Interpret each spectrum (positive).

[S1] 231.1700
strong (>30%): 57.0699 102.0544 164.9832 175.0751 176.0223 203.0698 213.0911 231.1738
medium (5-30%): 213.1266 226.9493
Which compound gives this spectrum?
Tentative composition C11H23N2O3+. This scan alone may not settle the call. RT 0.2 min.

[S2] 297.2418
strong (>30%): 67.0542 [C5H7+] 69.0698 [C5H9+] 71.0855 [C5H11+] 81.0697 [C6H9+] 95.0853 [C7H11+] 99.0803 [C6H11O+] 109.1010 [C8H13+] 121.1009 [C9H13+] 279.2311 [C18H31O2+] 280.1172
What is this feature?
The ion is C18H33O3+. RT 0.3 min.

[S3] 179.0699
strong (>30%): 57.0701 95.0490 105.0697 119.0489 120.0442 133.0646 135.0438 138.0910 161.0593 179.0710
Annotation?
C10H11O3+; most likely C10H10O3 as [M+H]+. No structure assigned. RT 0.4 min.

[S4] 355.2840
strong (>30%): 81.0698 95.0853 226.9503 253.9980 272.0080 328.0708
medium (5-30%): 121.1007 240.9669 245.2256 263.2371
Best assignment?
The ion is C21H39O4+. Much of the strong signal is not assigned to this ion. RT 0.4 min.

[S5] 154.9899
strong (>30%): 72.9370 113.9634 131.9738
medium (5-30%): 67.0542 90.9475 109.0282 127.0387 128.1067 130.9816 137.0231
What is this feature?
Reads as inorganic or metal-containing ion. RT 0.4 min.

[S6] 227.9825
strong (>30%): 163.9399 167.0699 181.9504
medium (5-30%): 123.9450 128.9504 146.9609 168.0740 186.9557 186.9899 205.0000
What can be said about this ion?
Likely iron adduct ion: FeC6H8N2O4+. RT 0.4 min.

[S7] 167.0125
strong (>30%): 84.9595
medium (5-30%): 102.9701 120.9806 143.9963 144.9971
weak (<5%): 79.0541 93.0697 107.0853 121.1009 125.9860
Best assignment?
Reads as inorganic or metal-containing ion. RT 0.4 min.

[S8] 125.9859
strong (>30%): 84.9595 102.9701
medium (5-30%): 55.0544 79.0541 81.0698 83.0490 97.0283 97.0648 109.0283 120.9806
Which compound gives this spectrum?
Likely calcium adduct ion: CaC3H4NO2+. RT 0.4 min.

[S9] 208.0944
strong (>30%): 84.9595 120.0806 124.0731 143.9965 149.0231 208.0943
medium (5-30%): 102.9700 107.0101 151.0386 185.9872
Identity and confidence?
Tentative composition C9H15NNaO3+. Another ion of the same compound would help confirm this. Much of the strong signal is not assigned to this ion. RT 0.4 min.

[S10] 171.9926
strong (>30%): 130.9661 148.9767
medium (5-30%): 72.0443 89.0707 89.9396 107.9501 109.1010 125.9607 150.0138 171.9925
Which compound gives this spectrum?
Reads as inorganic or metal-containing ion. RT 0.5 min.

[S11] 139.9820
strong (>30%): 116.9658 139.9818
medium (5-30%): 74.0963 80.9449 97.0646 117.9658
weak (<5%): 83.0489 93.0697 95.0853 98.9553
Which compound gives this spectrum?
No formula scored well. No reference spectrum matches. RT 0.5 min.

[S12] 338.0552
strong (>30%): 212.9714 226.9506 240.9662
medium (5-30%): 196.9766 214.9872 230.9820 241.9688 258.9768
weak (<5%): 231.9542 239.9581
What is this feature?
Reads as inorganic or metal-containing ion. RT 0.5 min.

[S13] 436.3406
strong (>30%): 149.0230 [C8H5O3+]
medium (5-30%): 57.0700 [C4H9+] 71.0855 [C5H11+] 167.0334 [C8H7O4+] 321.1085 391.1120
weak (<5%): 52.9307 95.9388 290.9742
Best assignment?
C26H46NO4+; most likely C26H42O4 as [M+NH4]+. No structure assigned. Class: Benzene and substituted derivatives. RT 0.5 min.
Candidates for C26H42O4 [M+NH4]+, with the chance of each: Dinonyl phthalate, CCCCCCCCCOC(=O)c1ccccc1C(=O)OCCCCCCCCC, p=0.11 | Octyl decyl phthalate, CCCCCCCCCCOC(=O)c1ccccc1C(=O)OCCCCCCCC, p=0.05 | 1-O-heptyl 2-O-undecyl benzene-1,2-dicarboxylate, CCCCCCCCCCCOC(=O)c1ccccc1C(=O)OCCCCCCC, p=0.04 | bis(2-ethylheptyl) benzene-1,2-dicarboxylate, CCCCCC(CC)COC(=O)c1ccccc1C(=O)OCC(CC)CCCCC, p=0.03 | not listed, p=0.77

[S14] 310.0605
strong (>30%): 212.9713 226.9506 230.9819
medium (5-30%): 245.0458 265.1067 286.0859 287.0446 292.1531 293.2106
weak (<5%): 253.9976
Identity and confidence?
Reads as inorganic or metal-containing ion. RT 0.5 min.

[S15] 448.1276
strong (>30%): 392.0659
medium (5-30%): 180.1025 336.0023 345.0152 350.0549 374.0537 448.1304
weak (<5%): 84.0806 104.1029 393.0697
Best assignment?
Reads as metal adduct ion. RT 0.6 min.

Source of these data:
MS platform: Q Exactive
Study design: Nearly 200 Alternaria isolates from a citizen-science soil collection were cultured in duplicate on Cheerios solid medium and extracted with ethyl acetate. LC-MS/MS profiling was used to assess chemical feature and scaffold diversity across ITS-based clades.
Run details: run type: standard; method: C18 reverse phase, positive ESI, Q Exactive; extract: ethyl acetate
Study: Chemical and Genetic Fungal Diversity
Keywords: LCMS, ALTERNARIA
